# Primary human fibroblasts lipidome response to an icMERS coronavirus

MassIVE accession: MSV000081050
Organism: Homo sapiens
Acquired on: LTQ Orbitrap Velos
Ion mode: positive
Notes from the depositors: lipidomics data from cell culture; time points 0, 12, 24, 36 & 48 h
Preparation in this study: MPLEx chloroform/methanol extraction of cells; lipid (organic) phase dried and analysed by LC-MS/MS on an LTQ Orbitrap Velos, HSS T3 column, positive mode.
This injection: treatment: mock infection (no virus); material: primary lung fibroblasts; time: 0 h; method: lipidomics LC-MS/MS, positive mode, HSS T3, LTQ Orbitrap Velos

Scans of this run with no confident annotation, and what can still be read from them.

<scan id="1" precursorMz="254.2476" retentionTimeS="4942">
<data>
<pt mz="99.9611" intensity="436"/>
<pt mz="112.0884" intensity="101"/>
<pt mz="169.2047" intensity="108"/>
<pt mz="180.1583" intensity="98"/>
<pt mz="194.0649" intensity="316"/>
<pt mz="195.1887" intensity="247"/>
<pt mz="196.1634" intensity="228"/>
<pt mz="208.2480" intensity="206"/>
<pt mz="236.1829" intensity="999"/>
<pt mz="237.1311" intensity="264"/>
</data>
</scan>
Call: Tentative composition C16H32NO+. This scan alone may not settle the call. Much of the strong signal is not assigned to this ion.

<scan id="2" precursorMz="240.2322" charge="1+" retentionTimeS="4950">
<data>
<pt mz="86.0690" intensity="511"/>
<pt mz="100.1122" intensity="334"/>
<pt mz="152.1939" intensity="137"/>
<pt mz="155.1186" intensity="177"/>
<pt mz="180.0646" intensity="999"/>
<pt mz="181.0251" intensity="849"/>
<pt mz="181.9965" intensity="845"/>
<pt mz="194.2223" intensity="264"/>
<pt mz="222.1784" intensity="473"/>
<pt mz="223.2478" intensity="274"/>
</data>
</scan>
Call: By mass alone: 100.1122 C6H14N+.

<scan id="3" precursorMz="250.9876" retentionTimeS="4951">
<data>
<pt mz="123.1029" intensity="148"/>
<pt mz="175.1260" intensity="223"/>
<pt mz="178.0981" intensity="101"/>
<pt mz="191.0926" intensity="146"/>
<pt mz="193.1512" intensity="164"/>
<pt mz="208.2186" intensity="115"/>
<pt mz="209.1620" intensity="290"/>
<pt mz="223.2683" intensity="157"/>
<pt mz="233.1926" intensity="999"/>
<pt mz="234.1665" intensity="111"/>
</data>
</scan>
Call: Reads as inorganic or metal-containing ion. This scan alone may not settle the call.

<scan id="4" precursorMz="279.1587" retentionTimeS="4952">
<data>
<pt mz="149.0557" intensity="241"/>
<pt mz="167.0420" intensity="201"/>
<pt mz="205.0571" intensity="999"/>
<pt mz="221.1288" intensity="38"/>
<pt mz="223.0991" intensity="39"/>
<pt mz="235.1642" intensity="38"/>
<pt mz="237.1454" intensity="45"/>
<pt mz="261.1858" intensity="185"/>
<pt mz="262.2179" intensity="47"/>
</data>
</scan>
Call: Composition C16H23O4+; not identified further. This scan alone may not settle the call. Much of the strong signal is not assigned to this ion.

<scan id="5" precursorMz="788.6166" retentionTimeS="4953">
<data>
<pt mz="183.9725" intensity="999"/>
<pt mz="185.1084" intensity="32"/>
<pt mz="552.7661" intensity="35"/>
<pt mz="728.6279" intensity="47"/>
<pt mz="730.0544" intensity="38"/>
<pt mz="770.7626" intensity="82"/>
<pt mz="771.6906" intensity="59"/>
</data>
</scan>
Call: Tentative composition C44H87NO8P+. Much of the strong signal is not assigned to this ion.

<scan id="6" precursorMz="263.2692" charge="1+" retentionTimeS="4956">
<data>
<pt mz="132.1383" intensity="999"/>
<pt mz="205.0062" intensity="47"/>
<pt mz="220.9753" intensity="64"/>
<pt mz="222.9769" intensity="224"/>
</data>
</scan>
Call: Tentative composition C14H35N2O2+.
Peak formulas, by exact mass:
- 132.1383 C7H18NO+ loss of C7H17NO

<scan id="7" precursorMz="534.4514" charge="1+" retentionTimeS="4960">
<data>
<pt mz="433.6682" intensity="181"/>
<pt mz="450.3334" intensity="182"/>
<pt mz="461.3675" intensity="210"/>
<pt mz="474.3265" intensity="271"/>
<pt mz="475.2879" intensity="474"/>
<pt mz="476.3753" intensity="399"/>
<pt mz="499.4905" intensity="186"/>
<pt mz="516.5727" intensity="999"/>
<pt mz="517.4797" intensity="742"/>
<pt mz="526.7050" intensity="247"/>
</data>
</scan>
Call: Tentative composition C33H60NO4+.

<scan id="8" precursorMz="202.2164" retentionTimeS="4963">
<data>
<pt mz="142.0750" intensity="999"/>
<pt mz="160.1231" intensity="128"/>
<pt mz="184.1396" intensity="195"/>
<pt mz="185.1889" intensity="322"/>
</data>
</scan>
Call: Tentative composition C12H28NO+. Much of the strong signal is not assigned to this ion.

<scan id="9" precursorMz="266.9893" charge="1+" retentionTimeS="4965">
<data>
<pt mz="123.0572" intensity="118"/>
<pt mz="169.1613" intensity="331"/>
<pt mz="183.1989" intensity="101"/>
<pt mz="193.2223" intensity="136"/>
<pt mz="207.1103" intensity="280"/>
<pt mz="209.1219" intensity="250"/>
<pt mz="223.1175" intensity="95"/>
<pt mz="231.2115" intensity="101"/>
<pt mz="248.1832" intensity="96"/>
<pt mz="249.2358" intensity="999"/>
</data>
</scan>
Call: Reads as inorganic or metal-containing ion. This scan alone may not settle the call.

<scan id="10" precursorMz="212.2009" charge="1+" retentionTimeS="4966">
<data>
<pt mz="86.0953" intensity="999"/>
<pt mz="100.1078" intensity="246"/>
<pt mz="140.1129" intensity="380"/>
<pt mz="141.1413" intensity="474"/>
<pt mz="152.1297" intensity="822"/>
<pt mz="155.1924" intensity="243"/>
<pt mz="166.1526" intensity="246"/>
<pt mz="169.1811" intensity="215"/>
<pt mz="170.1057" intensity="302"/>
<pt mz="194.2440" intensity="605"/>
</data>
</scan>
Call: Tentative composition C13H26NO+. Much of the strong signal is not assigned to this ion.

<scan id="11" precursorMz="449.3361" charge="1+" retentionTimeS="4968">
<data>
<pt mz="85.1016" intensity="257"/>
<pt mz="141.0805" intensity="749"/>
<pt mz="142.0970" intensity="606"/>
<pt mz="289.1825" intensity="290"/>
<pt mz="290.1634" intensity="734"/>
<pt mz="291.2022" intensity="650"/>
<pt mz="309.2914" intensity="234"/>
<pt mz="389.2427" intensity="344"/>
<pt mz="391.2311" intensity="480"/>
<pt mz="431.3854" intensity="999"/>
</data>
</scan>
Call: By mass alone: 142.0970 C6H12N3O+, 85.1016 C6H13+.

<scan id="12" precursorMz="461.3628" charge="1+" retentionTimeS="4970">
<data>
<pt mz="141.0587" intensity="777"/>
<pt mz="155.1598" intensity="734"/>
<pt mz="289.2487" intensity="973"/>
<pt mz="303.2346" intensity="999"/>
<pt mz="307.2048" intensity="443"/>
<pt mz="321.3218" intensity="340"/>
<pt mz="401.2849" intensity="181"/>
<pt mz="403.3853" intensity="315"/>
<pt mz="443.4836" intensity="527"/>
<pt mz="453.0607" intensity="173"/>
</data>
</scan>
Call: Tentative composition C29H49O4+. This scan alone may not settle the call. Much of the strong signal is not assigned to this ion.

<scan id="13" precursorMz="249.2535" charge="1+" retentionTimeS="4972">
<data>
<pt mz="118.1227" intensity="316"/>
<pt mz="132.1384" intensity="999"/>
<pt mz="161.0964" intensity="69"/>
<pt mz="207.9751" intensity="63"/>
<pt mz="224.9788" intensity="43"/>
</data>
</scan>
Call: By mass alone: 132.1384 C7H18NO+, 118.1227 C6H16NO+.

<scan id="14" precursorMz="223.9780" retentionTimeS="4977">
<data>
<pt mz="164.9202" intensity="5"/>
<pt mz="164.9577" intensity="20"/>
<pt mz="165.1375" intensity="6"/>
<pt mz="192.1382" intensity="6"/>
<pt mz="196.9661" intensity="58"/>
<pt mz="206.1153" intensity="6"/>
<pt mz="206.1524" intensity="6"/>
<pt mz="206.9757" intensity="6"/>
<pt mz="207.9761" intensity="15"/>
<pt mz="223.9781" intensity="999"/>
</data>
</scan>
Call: Reads as inorganic or metal-containing ion.

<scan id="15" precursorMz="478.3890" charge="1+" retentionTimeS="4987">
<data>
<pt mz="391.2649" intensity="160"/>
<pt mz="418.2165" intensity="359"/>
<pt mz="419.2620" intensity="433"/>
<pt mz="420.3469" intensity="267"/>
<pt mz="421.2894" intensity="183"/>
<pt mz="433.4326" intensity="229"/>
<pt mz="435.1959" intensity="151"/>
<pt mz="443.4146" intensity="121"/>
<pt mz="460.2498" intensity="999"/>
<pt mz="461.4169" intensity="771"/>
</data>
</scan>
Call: Tentative composition C29H52NO4+. Much of the strong signal is not assigned to this ion.

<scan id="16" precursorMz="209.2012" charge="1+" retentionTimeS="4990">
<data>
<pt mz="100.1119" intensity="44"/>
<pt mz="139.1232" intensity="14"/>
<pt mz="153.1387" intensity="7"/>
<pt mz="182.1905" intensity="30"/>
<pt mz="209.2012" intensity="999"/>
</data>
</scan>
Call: C13H25N2+; most likely C13H24N2 as [M+H]+. No structure assigned.
Peak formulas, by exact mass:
- 100.1119 C6H14N+ loss of C7H11N
- 139.1232 C8H15N2+ loss of C5H10
- 153.1387 C9H17N2+ loss of C4H8
- 182.1905 C12H24N+ loss of HCN
- 209.2012 C13H25N2+ (precursor)

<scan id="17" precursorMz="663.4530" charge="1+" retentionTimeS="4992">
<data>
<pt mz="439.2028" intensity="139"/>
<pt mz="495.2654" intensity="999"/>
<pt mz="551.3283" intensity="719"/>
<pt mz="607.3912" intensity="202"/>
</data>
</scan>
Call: Likely Tris(2,4-di-tert-butylphenyl)phosphate, CC(C)(C)c1ccc(OP(=O)(Oc2ccc(C(C)(C)C)cc2C(C)(C)C)Oc2ccc(C(C)(C)C)cc2C(C)(C)C)c(C(C)(C)C)c1 (C42H63O4P, [M+H]+).
Chance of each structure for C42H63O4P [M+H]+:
- Tris(2,4-di-tert-butylphenyl)phosphate, CC(C)(C)c1ccc(OP(=O)(Oc2ccc(C(C)(C)C)cc2C(C)(C)C)Oc2ccc(C(C)(C)C)cc2C(C)(C)C)c(C(C)(C)C)c1 (80%)
- tris(3,5-ditert-butylphenyl) phosphate, CC(C)(C)c1cc(OP(=O)(Oc2cc(C(C)(C)C)cc(C(C)(C)C)c2)Oc2cc(C(C)(C)C)cc(C(C)(C)C)c2)cc(C(C)(C)C)c1 (4%)
- none of these (16%)
Peak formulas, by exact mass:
- 439.2028 C26H32O4P+
- 495.2654 C30H40O4P+ loss of C12H24
- 551.3283 C34H48O4P+ loss of C8H16
- 607.3912 C38H56O4P+ loss of C4H8

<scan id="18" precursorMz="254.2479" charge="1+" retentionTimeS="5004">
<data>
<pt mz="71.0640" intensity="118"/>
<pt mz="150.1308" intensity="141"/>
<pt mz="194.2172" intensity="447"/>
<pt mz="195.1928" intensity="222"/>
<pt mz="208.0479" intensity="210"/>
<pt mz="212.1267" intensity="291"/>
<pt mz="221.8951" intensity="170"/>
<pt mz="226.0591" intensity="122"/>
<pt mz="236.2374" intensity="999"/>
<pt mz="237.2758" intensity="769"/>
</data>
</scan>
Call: Tentative composition C16H32NO+. Much of the strong signal is not assigned to this ion.

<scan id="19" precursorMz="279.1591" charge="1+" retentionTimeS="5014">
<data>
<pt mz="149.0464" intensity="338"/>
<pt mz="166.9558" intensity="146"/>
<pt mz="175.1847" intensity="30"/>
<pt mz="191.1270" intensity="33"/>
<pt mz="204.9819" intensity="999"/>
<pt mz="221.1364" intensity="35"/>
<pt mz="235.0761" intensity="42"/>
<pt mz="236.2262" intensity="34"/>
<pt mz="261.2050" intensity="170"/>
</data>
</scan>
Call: Composition C16H23O4+; not identified further. This scan alone may not settle the call. Much of the strong signal is not assigned to this ion.

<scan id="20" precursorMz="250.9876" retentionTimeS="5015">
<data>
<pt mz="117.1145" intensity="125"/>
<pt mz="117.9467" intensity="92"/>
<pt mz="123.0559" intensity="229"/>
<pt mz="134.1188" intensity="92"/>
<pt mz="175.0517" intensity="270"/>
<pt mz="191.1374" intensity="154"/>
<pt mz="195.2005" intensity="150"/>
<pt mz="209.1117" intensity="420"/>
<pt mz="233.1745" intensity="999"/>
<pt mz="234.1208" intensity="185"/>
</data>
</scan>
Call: Reads as inorganic or metal-containing ion. This scan alone may not settle the call.

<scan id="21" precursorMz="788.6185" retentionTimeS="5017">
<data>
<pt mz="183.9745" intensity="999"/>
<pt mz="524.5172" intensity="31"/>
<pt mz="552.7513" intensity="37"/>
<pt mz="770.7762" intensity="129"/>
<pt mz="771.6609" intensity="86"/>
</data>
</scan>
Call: Tentative composition C44H87NO8P+. This scan alone may not settle the call. Much of the strong signal is not assigned to this ion.

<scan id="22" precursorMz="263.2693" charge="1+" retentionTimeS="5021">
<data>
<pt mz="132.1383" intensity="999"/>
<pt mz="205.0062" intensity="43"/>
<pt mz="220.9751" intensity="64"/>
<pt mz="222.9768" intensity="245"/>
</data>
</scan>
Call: Tentative composition C14H35N2O2+.
Peak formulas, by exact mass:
- 132.1383 C7H18NO+ loss of C7H17NO

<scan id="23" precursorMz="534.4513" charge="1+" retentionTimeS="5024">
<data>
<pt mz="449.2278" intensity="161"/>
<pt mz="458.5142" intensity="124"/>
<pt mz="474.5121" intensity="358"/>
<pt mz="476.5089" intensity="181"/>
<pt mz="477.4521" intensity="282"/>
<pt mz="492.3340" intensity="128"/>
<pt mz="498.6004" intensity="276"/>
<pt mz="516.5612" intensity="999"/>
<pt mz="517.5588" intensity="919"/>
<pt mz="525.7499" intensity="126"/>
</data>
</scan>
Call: Tentative composition C33H60NO4+.

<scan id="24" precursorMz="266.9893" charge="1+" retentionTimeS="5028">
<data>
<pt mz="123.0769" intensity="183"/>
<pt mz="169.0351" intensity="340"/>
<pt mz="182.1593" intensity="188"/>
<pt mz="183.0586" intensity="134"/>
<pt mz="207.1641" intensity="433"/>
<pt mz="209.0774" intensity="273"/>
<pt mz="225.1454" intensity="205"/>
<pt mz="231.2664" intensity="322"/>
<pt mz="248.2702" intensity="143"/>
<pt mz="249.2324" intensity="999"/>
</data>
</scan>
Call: Reads as inorganic or metal-containing ion. This scan alone may not settle the call.

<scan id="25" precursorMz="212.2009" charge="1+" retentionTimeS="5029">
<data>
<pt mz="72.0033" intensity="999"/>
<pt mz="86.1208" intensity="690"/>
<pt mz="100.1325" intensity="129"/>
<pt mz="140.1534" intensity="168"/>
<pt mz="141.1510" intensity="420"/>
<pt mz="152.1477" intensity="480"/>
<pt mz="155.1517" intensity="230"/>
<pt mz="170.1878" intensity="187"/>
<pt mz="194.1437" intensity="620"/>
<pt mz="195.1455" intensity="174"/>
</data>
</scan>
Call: Tentative composition C13H26NO+. Much of the strong signal is not assigned to this ion.

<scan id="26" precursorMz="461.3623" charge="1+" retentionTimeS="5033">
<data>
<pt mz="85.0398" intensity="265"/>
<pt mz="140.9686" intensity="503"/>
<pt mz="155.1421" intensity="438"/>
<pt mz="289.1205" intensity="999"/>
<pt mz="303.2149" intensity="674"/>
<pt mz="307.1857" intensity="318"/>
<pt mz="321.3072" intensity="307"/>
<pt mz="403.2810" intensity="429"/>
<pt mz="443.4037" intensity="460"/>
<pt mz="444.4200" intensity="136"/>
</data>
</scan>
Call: Tentative composition C29H49O4+. Much of the strong signal is not assigned to this ion.

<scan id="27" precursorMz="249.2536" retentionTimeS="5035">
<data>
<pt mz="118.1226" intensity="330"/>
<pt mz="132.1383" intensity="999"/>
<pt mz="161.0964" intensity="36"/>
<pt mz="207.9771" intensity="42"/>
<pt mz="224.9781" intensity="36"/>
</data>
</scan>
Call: By mass alone: 132.1383 C7H18NO+, 118.1226 C6H16NO+.

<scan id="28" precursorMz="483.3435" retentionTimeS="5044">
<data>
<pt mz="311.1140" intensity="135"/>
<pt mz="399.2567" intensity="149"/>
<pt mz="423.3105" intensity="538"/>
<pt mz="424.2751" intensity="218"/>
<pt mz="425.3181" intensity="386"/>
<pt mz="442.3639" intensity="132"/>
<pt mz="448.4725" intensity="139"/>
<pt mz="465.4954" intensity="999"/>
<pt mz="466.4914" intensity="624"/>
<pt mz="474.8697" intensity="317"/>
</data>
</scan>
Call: Tentative composition C29H48NaO4+. This ion alone may not settle the call.

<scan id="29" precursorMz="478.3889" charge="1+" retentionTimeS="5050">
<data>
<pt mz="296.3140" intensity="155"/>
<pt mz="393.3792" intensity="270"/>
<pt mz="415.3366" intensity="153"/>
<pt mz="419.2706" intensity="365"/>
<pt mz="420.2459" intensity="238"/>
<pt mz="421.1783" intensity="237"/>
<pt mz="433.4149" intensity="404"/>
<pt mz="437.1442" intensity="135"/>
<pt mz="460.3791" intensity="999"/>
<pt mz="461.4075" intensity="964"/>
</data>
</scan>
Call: Composition C29H52NO4+; not identified further. Much of the strong signal is not assigned to this ion.

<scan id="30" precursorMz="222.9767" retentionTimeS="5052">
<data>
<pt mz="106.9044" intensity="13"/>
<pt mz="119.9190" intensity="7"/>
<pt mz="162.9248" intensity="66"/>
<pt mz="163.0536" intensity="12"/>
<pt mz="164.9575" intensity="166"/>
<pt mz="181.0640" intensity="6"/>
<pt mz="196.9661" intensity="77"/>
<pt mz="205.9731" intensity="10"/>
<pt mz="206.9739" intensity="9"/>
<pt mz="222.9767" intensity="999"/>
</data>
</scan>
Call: Reads as inorganic or metal-containing ion.

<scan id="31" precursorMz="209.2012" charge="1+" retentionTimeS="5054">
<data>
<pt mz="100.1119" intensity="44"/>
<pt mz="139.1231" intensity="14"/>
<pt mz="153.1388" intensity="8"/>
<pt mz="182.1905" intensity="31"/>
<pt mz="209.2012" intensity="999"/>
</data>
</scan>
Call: C13H25N2+; most likely C13H24N2 as [M+H]+. No structure assigned.
Peak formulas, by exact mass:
- 100.1119 C6H14N+ loss of C7H11N
- 139.1231 C8H15N2+ loss of C5H10
- 153.1388 C9H17N2+ loss of C4H8
- 182.1905 C12H24N+ loss of HCN
- 209.2012 C13H25N2+ (precursor)

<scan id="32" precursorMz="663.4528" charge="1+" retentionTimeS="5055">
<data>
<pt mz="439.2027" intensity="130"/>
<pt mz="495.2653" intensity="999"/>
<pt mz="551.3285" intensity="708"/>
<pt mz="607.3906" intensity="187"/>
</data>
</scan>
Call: Likely Tris(2,4-di-tert-butylphenyl)phosphate, CC(C)(C)c1ccc(OP(=O)(Oc2ccc(C(C)(C)C)cc2C(C)(C)C)Oc2ccc(C(C)(C)C)cc2C(C)(C)C)c(C(C)(C)C)c1 (C42H63O4P, [M+H]+).
Chance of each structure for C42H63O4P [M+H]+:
- Tris(2,4-di-tert-butylphenyl)phosphate, CC(C)(C)c1ccc(OP(=O)(Oc2ccc(C(C)(C)C)cc2C(C)(C)C)Oc2ccc(C(C)(C)C)cc2C(C)(C)C)c(C(C)(C)C)c1 (80%)
- tris(3,5-ditert-butylphenyl) phosphate, CC(C)(C)c1cc(OP(=O)(Oc2cc(C(C)(C)C)cc(C(C)(C)C)c2)Oc2cc(C(C)(C)C)cc(C(C)(C)C)c2)cc(C(C)(C)C)c1 (4%)
- none of these (16%)
Peak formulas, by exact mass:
- 439.2027 C26H32O4P+
- 495.2653 C30H40O4P+ loss of C12H24
- 551.3285 C34H48O4P+ loss of C8H16
- 607.3906 C38H56O4P+ loss of C4H8

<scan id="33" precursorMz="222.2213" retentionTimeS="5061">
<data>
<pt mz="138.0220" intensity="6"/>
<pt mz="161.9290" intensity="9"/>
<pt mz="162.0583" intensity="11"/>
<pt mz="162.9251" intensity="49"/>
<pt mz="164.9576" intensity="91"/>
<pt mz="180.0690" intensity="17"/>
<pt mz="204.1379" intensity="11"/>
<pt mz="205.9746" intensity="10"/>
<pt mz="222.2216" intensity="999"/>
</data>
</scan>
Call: Tentative composition C15H28N+. This scan alone may not settle the call.

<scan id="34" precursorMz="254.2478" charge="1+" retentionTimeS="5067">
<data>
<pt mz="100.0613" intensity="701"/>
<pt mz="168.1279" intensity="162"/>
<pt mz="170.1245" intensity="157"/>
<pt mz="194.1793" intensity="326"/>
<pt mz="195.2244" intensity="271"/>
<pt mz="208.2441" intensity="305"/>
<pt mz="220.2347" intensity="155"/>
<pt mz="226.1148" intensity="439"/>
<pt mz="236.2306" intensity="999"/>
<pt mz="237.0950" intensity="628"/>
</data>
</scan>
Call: Tentative composition C16H32NO+. This scan alone may not settle the call. Much of the strong signal is not assigned to this ion.
